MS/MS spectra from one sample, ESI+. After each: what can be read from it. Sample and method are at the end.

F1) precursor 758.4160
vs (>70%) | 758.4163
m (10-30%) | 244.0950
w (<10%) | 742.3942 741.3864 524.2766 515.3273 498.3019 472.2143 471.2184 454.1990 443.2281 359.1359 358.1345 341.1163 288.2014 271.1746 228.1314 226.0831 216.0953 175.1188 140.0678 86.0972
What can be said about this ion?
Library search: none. Formula: undetermined. Losses from the precursor: NH3 to 741.3864. Low-mass fragments fit 86.0972 C5H12N+. Possible markers: 86.0972 (leucine or isoleucine immonium). Elutes at 203 s.

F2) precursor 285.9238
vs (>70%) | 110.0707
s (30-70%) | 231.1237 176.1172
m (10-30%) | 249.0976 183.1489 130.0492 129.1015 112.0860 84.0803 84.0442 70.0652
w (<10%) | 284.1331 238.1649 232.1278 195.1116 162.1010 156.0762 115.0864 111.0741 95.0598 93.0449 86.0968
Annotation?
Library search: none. Formula: undetermined. Low-mass fragments fit 84.0803 C5H10N+, 84.0442 C4H6NO+, 70.0652 C4H8N+. Possible markers: 84.0803 (lysine or pipecolate immonium), 70.0652 (proline immonium). Elutes at 217 s.

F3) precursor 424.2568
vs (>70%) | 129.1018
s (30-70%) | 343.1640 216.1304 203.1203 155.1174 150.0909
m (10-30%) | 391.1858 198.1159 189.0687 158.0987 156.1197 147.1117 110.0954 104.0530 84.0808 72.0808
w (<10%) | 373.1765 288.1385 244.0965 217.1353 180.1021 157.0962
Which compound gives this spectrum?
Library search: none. Formula: undetermined. Low-mass fragments fit 147.1117 C6H15N2O2+, 110.0954 C7H12N+, 84.0808 C5H10N+, 72.0808 C4H10N+. Elutes at 192 s.

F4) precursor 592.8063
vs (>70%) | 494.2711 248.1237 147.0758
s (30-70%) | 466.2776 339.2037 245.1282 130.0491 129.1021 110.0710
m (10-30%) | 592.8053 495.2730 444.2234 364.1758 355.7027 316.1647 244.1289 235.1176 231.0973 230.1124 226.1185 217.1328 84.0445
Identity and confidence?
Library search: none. Formula: undetermined. Low-mass fragments fit 147.0758 C5H11N2O3+, 130.0491 C5H8NO3+, 129.1021 C6H13N2O+, 84.0445 C4H6NO+. Possible markers: 84.0445 (glutamate or glutamine fragment). Elutes at 205 s.

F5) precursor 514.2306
vs (>70%) | 514.2309 [C20H37N5NaO7S+ (precursor)]
s (30-70%) | 427.2007 [C19H31N4O5S+] 381.1943 328.1304
m (10-30%) | 496.2184 [C20H35N5NaO6S+] 452.2271 [C19H35N5NaO4S+] 382.1926 [C16H29N3NaO6+] 244.0929 216.0978
w (<10%) | 497.2228 [C20H36N5NaO6S+•] 453.2385 428.2032 410.1903 409.1816 383.1912 361.1175 [C13H21N4O6S+] 343.1095 [C18H19N2O3S+] 329.1331 288.1376 175.1179 [C6H15N4O2+] 161.0941 157.0607 [C6H9N2O3+]
Annotation?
Ion formula probably C20H37N5NaO7S+. Elutes at 199 s.

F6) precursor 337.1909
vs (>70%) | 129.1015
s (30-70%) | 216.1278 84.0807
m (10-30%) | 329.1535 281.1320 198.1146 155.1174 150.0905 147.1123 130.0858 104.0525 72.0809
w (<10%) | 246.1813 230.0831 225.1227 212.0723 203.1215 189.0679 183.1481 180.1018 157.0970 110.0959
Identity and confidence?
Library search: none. Formula: undetermined. Low-mass fragments fit 110.0959 C7H12N+, 84.0807 C5H10N+, 72.0809 C4H10N+. Possible markers: 84.0807 (lysine or pipecolate immonium). Elutes at 188 s.

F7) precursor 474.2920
vs (>70%) | 270.1804 [C13H24N3O3+] 213.1590 [C11H21N2O2+] 185.1643 [C10H21N2O+]
s (30-70%) | 129.1015 [C6H13N2O+]
m (10-30%) | 341.2536 [C17H33N4O3+] 271.1836 186.1679 171.1120 [C8H15N2O2+] 157.0963 [C7H13N2O2+] 86.0963 [C5H12N+] 72.0809 [C4H10N+]
w (<10%) | 375.2234 369.2492 [C18H33N4O4+] 342.2562 262.1397 [C10H20N3O5+] 244.1278 [C10H18N3O4+] 242.1873 214.1623 205.1177 [C8H17N2O4+] 130.1043
Annotation?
Ion formula probably C21H40N5O7+. Another ion of the same compound would help confirm this. Elutes at 212 s.

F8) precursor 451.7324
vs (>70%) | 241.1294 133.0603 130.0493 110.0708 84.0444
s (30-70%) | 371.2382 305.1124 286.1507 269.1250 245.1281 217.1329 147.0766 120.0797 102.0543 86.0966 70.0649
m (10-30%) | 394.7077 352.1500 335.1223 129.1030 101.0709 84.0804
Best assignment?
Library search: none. Formula: undetermined. Low-mass fragments fit 130.0493 C5H8NO3+, 102.0543 C4H8NO2+, 101.0709 C4H9N2O+, 86.0966 C5H12N+, 84.0804 C5H10N+, 84.0444 C4H6NO+, 70.0649 C4H8N+. Possible markers: 86.0966 (leucine or isoleucine immonium), 84.0804 (lysine or pipecolate immonium), 84.0444 (glutamate or glutamine fragment). Elutes at 203 s.

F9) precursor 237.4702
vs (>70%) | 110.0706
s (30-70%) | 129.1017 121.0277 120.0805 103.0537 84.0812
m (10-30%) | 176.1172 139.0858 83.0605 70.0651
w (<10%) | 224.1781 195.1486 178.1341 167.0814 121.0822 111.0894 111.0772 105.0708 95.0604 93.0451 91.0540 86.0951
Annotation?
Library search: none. Formula: undetermined. Elutes at 210 s.

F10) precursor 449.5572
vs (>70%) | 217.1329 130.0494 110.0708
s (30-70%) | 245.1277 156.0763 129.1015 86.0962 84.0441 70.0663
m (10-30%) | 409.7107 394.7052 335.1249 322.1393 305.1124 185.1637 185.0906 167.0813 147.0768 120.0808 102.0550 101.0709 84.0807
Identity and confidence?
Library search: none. Formula: undetermined. Low-mass fragments fit 130.0494 C5H8NO3+, 102.0550 C4H8NO2+, 101.0709 C4H9N2O+, 86.0962 C5H12N+, 84.0807 C5H10N+, 84.0441 C4H6NO+. Possible markers: 86.0962 (leucine or isoleucine immonium), 84.0807 (lysine or pipecolate immonium), 84.0441 (glutamate or glutamine fragment). Elutes at 206 s.

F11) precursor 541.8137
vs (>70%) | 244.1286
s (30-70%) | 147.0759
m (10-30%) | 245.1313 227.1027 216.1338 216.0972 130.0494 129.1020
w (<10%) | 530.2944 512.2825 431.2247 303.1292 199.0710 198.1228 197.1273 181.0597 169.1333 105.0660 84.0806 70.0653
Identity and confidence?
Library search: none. Formula: undetermined. Low-mass fragments fit 147.0759 C5H11N2O3+, 130.0494 C5H8NO3+, 70.0653 C4H8N+. Elutes at 221 s.

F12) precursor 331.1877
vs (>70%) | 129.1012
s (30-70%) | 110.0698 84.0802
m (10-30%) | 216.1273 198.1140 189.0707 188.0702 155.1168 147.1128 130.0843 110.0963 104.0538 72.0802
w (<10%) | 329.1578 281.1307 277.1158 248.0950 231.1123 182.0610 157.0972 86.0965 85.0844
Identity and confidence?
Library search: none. Formula: undetermined. Low-mass fragments fit 110.0963 C7H12N+, 86.0965 C5H12N+, 84.0802 C5H10N+, 72.0802 C4H10N+. Possible markers: 84.0802 (lysine or pipecolate immonium). Elutes at 188 s.

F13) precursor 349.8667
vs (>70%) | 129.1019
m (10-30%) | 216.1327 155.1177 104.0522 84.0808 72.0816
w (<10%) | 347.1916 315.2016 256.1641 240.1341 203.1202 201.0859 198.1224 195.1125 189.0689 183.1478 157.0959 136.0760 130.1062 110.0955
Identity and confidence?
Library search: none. Formula: undetermined. Low-mass fragments fit 110.0955 C7H12N+, 84.0808 C5H10N+. Possible markers: 84.0808 (lysine or pipecolate immonium). Elutes at 199 s.

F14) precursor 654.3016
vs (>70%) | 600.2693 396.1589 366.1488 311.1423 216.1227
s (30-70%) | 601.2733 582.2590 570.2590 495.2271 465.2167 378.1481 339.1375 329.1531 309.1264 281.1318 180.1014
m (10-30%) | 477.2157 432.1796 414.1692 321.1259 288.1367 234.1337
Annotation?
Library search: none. Candidate ion formulas, none certain: C37H45NNaO8+, score 0.12; C34H44N3O10+, score 0.10. Losses from the precursor: 3 H2O to 600.2693. Elutes at 194 s.

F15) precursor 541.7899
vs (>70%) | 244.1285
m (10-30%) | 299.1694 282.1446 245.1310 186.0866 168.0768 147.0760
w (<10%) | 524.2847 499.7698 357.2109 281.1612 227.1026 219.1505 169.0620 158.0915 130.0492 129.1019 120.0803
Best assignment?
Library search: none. Formula: undetermined. Low-mass fragments fit 158.0915 C6H12N3O2+. Elutes at 187 s.

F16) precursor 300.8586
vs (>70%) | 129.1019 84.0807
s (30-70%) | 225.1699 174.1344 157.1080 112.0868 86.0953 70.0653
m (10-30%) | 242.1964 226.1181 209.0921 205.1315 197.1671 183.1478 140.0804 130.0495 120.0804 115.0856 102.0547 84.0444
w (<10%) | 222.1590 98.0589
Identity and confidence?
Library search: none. Formula: undetermined. Low-mass fragments fit 86.0953 C5H12N+, 84.0807 C5H10N+, 84.0444 C4H6NO+, 70.0653 C4H8N+. Possible markers: 86.0953 (leucine or isoleucine immonium), 84.0807 (lysine or pipecolate immonium), 84.0444 (glutamate or glutamine fragment). Elutes at 202 s.

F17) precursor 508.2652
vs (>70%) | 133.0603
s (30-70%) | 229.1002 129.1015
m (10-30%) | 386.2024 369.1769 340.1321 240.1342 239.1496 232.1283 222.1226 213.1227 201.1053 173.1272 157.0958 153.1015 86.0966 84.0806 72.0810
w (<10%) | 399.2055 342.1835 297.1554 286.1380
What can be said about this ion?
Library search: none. Formula: undetermined. Low-mass fragments fit 86.0966 C5H12N+, 84.0806 C5H10N+, 72.0810 C4H10N+. Elutes at 213 s.

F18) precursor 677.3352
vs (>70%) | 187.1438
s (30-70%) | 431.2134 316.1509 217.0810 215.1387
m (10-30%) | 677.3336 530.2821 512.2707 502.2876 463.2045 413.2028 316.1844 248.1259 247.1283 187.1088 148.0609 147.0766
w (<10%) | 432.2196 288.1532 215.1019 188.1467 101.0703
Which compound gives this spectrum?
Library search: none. Formula: undetermined. Low-mass fragments fit 101.0703 C4H9N2O+. Elutes at 204 s.

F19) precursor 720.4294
vs (>70%) | 720.4294 [C35H58N7O9+ (precursor)] 442.3014 279.1343
s (30-70%) | 369.2489 329.2177 [C15H29N4O4+] 230.1498 [C10H20N3O3+]
m (10-30%) | 443.3077 414.3080 392.2169 370.2546 341.2537 [C17H33N4O3+] 330.2210 311.2086 256.1656 [C12H22N3O3+] 129.1017 [C6H13N2O+]
w (<10%) | 415.3096 343.2337 [C16H31N4O4+] 280.1375 231.1513 213.1591 [C11H21N2O2+] 183.1497 [C10H19N2O+] 84.0809 [C5H10N+]
Identity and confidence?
Tentatively CCC(C)C(NC(=O)C(NC(=O)C(CCCCN)NC(=O)C(N)C(C)O)C(C)C)C(=O)N1CCCC1C(=O)NC(Cc1ccc(O)cc1)C(=O)O or a related isomer (C35H57N7O9, [M+H]+). Elutes at 220 s.

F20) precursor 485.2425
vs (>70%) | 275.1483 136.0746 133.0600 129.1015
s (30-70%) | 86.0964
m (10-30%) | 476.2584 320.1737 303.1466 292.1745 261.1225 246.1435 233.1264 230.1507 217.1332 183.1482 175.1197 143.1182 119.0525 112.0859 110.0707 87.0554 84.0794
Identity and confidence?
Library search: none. Formula: undetermined. Low-mass fragments fit 143.1182 C7H15N2O+, 112.0859 C5H10N3+, 87.0554 C3H7N2O+, 86.0964 C5H12N+, 84.0794 C5H10N+. Possible markers: 86.0964 (leucine or isoleucine immonium). Elutes at 217 s.

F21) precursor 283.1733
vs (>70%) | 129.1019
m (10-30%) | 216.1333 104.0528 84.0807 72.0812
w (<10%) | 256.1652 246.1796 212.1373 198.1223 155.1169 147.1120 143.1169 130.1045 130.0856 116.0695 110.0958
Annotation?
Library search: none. Formula: undetermined. Low-mass fragments fit 147.1120 C6H15N2O2+, 84.0807 C5H10N+, 72.0812 C4H10N+. Possible markers: 84.0807 (lysine or pipecolate immonium). Elutes at 190 s.

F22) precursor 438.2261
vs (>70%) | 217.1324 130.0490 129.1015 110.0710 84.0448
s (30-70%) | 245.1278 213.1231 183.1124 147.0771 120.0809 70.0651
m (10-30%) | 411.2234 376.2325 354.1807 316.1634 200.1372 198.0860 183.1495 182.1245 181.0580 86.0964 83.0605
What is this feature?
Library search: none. Formula: undetermined. Low-mass fragments fit 130.0490 C5H8NO3+, 86.0964 C5H12N+, 84.0448 C4H6NO+, 83.0605 C4H7N2+, 70.0651 C4H8N+. Possible markers: 86.0964 (leucine or isoleucine immonium), 84.0448 (glutamate or glutamine fragment), 70.0651 (proline immonium). Elutes at 206 s.

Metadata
Source given for the study: food metagenome
Acquired on: maXis
Preparation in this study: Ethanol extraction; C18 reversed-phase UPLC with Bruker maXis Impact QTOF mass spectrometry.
Extract: ethanol
Material: food
Method: C18 RP-UPLC, Bruker maXis Impact QTOF
Data set: ONR - Human Diet - QTOF
Tags: food
